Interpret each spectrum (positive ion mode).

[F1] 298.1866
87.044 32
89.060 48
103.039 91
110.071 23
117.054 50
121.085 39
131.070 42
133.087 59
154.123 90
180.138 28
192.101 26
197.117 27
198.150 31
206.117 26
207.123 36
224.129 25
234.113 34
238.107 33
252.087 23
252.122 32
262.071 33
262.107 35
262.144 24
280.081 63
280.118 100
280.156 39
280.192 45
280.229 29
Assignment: The ion is C12H28NO7+. A better scan would help confirm this. Retention time: 2.9 min.

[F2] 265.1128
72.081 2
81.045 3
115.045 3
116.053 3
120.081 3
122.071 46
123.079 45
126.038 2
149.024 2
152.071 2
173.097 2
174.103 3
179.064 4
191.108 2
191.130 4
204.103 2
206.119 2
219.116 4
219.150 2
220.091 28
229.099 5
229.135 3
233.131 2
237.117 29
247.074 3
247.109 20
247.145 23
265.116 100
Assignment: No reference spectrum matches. Tentative formulas, best first: C12H17N4OS+ (63% of fragment height). Neutral losses: CH3NO to 220.091. Low-mass fragments fit 122.071 C6H8N3+, 120.081 C8H10N+, 81.045 C4H5N2+. Retention time: 2.6 min.

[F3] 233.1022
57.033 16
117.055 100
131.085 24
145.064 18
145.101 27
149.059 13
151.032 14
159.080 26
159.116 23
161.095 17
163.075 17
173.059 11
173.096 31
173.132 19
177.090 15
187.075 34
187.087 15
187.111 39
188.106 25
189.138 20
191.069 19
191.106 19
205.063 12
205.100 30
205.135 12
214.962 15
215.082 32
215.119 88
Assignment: The ion at 117.055 would be the monomer if this is a proton-bound dimer. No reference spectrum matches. No formula scored well. Low-mass fragments fit 117.055 C5H9O3+. Retention time: 3.6 min.

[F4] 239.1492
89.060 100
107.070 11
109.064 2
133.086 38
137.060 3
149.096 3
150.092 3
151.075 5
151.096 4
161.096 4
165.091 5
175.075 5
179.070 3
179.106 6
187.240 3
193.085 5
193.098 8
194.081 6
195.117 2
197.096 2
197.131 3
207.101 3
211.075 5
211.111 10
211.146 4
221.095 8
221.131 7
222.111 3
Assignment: Tentatively pentaethylene glycol, OCCOCCOCCOCCOCCO or a related isomer (C10H22O6, [M+H]+). Class: Organooxygen compounds. Retention time: 2.6 min.
Possible structures for C10H22O6 [M+H]+ (probability): pentaethylene glycol, OCCOCCOCCOCCOCCO: 43%; something else: 57%
Assigned peaks: 89.060 = C4H9O2+ loss of C6H14O4; 107.070 = C4H11O3+ loss of C6H12O3; 133.086 = C6H13O3+ loss of C4H10O3; 151.075 = C9H11O2+ loss of CH12O4

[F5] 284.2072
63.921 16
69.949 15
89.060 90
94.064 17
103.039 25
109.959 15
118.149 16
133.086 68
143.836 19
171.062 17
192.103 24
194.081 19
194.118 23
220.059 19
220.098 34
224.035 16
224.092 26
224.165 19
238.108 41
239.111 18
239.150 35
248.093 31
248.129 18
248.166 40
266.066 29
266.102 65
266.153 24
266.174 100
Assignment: The ion is C12H30NO6+. A better scan would help confirm this. Retention time: 2.6 min.

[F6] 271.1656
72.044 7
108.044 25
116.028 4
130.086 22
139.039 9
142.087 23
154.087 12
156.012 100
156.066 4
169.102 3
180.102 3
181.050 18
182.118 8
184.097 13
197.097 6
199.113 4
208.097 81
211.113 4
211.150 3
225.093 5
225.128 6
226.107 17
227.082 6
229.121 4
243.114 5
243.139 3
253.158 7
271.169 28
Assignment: The ion is C13H23N2O4+. A better scan would help confirm this. Retention time: 3.2 min.
Possible structures for C13H22N2O4 [M+H]+ (probability): 2,4-diacetyl-N,N'-diethylpentanediamide, CCNC(=O)C(CC(C(C)=O)C(=O)NCC)C(C)=O: 5%; CN(C)C(=O)CC(=O)CCCC(=O)CC(=O)N(C)C (in silico): 5%; something else: 90%
Assigned peaks: 72.044 = C3H6NO+ loss of C10H17NO3; 108.044 = C6H6NO+ loss of C7H17NO3; 130.086 = C6H12NO2+ loss of C7H11NO2; 139.039 = C7H7O3+ loss of C6H16N2O; 142.087 = C7H12NO2+ loss of C6H11NO2; 154.087 = C8H12NO2+ loss of C5H11NO2; 156.066 = C7H10NO3+ loss of C6H13NO; 182.118 = C10H16NO2+ loss of C3H7NO2; 184.097 = C9H14NO3+ loss of C4H9NO; 208.097 = C11H14NO3+ loss of C2H9NO; 226.107 = C11H16NO4+ loss of C2H7N

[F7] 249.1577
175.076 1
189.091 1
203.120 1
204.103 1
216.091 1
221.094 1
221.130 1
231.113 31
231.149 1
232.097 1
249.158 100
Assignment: The ion is C12H22N2NaO2+. This ion alone may not settle the call. Retention time: 2.9 min.

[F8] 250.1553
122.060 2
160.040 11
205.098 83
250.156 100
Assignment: Ion formula probably C13H20N3O2+. Retention time: 2.7 min.
Assigned peaks: 205.098 = C11H13N2O2+ loss of C2H7N; 250.156 = C13H20N3O2+ (precursor)

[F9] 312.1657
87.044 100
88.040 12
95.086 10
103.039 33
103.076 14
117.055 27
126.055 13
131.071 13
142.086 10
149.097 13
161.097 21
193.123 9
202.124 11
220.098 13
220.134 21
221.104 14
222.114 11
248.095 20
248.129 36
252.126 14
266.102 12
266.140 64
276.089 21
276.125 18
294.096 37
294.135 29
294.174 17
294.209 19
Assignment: Ion formula probably C12H26NO8+. The call may need more than this one scan. Retention time: 3.0 min.

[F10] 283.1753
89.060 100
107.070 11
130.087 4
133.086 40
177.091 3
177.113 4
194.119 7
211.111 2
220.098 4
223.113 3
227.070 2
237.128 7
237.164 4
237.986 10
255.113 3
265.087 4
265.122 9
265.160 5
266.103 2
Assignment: Likely Hexaethylene glycol, OCCOCCOCCOCCOCCOCCO or a close isomer (C12H26O7, [M+H]+). Class: Organooxygen compounds. A better scan would help confirm this. Retention time: 3.5 min.
Possible structures for C12H26O7 [M+H]+ (probability): Hexaethylene glycol, OCCOCCOCCOCCOCCOCCO: 35%; COC(COCCOCCOCCOCCO)OC: 3%; something else: 62%
Assigned peaks: 89.060 = C4H9O2+ loss of C8H18O5; 107.070 = C4H11O3+ loss of C8H16O4; 133.086 = C6H13O3+ loss of C6H14O4; 177.113 = C8H17O4+ loss of C4H10O3

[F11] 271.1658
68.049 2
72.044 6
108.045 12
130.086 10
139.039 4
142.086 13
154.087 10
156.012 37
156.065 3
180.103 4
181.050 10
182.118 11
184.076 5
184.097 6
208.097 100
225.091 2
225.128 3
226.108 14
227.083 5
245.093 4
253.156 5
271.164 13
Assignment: Ion formula probably C13H23N2O4+. A better scan would help confirm this. Retention time: 3.3 min.
Assigned peaks: 72.044 = C3H6NO+ loss of C10H17NO3; 108.045 = C6H6NO+ loss of C7H17NO3; 130.086 = C6H12NO2+ loss of C7H11NO2; 139.039 = C7H7O3+ loss of C6H16N2O; 142.086 = C7H12NO2+ loss of C6H11NO2; 154.087 = C8H12NO2+ loss of C5H11NO2; 180.103 = C10H14NO2+ loss of C3H9NO2; 182.118 = C10H16NO2+ loss of C3H7NO2; 184.097 = C9H14NO3+ loss of C4H9NO; 208.097 = C11H14NO3+ loss of C2H9NO; 226.108 = C11H16NO4+ loss of C2H7N; 253.156 = C13H21N2O3+ loss of H2O; 271.164 = C13H23N2O4+ (precursor)

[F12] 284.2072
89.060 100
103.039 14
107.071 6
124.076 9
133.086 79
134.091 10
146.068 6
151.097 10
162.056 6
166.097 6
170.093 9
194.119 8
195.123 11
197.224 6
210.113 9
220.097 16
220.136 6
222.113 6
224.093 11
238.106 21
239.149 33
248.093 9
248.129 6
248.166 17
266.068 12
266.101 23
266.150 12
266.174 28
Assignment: Ion C12H30NO6+, likely [M+NH4]+ of C12H26O6; structure open. Class: Organooxygen compounds. Retention time: 2.8 min.
Possible structures for C12H26O6 [M+NH4]+ (probability): 3,6,9,12,15-Pentaoxaheptadecan-1-ol, CCOCCOCCOCCOCCOCCO: 41%; something else: 59%
Assigned peaks: 89.060 = C4H9O2+ loss of C8H21NO4; 103.039 = C4H7O3+ loss of C8H23NO3; 107.071 = C4H11O3+ loss of C8H19NO3; 133.086 = C6H13O3+ loss of C6H17NO3; 151.097 = C6H15O4+ loss of C6H15NO2; 195.123 = C8H19O5+ loss of C4H11NO; 239.149 = C10H23O6+ loss of C2H7N

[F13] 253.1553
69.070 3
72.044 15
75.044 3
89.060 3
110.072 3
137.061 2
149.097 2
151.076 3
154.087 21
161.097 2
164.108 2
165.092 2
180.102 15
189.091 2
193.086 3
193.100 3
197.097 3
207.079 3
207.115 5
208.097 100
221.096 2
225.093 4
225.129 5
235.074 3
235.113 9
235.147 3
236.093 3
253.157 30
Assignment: Ion C13H21N2O3+, likely [M+H]+ of C13H20N2O3; structure open. Retention time: 3.1 min.
Possible structures for C13H20N2O3 [M+H]+ (probability): COc1ccc(OC(=O)N(C)C)c(CN(C)C)c1: 6%; COc1ccc(CN(C)C)c(OC(=O)N(C)C)c1: 4%; something else: 90%
Assigned peaks: 72.044 = C3H6NO+ loss of C10H15NO2; 154.087 = C8H12NO2+ loss of C5H9NO; 180.102 = C10H14NO2+ loss of C3H7NO; 208.097 = C11H14NO3+ loss of C2H7N; 253.157 = C13H21N2O3+ (precursor)

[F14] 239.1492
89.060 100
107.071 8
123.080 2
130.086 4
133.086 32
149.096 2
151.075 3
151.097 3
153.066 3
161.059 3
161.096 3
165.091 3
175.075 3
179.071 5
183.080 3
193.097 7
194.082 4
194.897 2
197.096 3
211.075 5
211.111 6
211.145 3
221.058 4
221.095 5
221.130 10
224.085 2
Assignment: Likely pentaethylene glycol, OCCOCCOCCOCCOCCO or a close isomer (C10H22O6, [M+H]+). Class: Organooxygen compounds. Retention time: 2.6 min.
Possible structures for C10H22O6 [M+H]+ (probability): pentaethylene glycol, OCCOCCOCCOCCOCCO: 43%; something else: 57%
Assigned peaks: 89.060 = C4H9O2+ loss of C6H14O4; 107.071 = C4H11O3+ loss of C6H12O3; 133.086 = C6H13O3+ loss of C4H10O3

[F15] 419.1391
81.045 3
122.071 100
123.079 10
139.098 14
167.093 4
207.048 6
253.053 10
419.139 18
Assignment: Ion formula probably C19H23N4O5S+. Retention time: 2.6 min.
Possible structures for C19H22N4O5S [M+H]+ (probability): CC(=C(CCOC(=O)c1ccccc1)S(=O)O)N(C=O)Cc1cnc(C)nc1N: 10%; something else: 90%
Assigned peaks: 122.071 = C6H8N3+; 139.098 = C6H11N4+; 207.048 = C11H11O2S+; 253.053 = C12H13O4S+ loss of C7H10N4O; 419.139 = C19H23N4O5S+ (precursor)

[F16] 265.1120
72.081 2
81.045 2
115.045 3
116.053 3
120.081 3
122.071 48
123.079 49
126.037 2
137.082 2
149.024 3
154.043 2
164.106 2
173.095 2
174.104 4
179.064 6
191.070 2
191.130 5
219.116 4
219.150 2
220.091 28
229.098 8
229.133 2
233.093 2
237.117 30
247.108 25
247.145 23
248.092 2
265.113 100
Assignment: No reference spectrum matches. Tentative formulas, best first: C12H17N4OS+ (65% of fragment height). If C12H17N4OS+: assigned ions: 237.117 C11H17N4S+, 220.091 C11H14N3S+, 191.130 C10H15N4+, 179.064 C9H11N2S+, 154.043 C6H8N3S+, 122.071 C6H8N3+, 120.081 C8H10N+, 116.053 C5H10NS+, 81.045 C4H5N2+. Neutral losses: CO to 237.117, CH3NO to 220.091. Retention time: 2.8 min.

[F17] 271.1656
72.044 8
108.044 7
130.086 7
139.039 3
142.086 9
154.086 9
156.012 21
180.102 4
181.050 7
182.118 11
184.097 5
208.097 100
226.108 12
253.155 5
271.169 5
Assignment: Ion formula probably C13H23N2O4+. A better scan would help confirm this. Retention time: 3.4 min.
Assigned peaks: 72.044 = C3H6NO+ loss of C10H17NO3; 108.044 = C6H6NO+ loss of C7H17NO3; 130.086 = C6H12NO2+ loss of C7H11NO2; 142.086 = C7H12NO2+ loss of C6H11NO2; 154.086 = C8H12NO2+ loss of C5H11NO2; 182.118 = C10H16NO2+ loss of C3H7NO2; 184.097 = C9H14NO3+ loss of C4H9NO; 208.097 = C11H14NO3+ loss of C2H9NO; 226.108 = C11H16NO4+ loss of C2H7N; 253.155 = C13H21N2O3+ loss of H2O

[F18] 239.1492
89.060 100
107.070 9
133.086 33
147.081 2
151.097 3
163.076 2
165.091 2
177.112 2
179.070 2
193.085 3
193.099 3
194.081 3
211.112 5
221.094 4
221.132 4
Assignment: [M+H]+ of C10H22O6, probably pentaethylene glycol, OCCOCCOCCOCCOCCO. Class: Organooxygen compounds. Retention time: 2.7 min.
Possible structures for C10H22O6 [M+H]+ (probability): pentaethylene glycol, OCCOCCOCCOCCOCCO: 86%; something else: 14%
Assigned peaks: 89.060 = C4H9O2+ (*CCOCCO); 107.070 = C4H11O3+ (*OCCOCCO); 133.086 = C6H13O3+ (*CCOCCOCCO)

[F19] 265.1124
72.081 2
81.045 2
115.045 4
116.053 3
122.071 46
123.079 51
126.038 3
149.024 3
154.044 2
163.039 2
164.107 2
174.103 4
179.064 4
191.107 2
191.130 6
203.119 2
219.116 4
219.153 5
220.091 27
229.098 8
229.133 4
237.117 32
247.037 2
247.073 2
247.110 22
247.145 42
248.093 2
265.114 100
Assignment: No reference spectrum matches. No formula scored well. Neutral losses: CO to 237.117, CH3NO to 220.091. Low-mass fragments fit 174.103 C10H12N3+, 122.071 C6H8N3+. Retention time: 3.0 min.

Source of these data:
Source given for the study: environmental samples
Instrument: Q Exactive
Preparation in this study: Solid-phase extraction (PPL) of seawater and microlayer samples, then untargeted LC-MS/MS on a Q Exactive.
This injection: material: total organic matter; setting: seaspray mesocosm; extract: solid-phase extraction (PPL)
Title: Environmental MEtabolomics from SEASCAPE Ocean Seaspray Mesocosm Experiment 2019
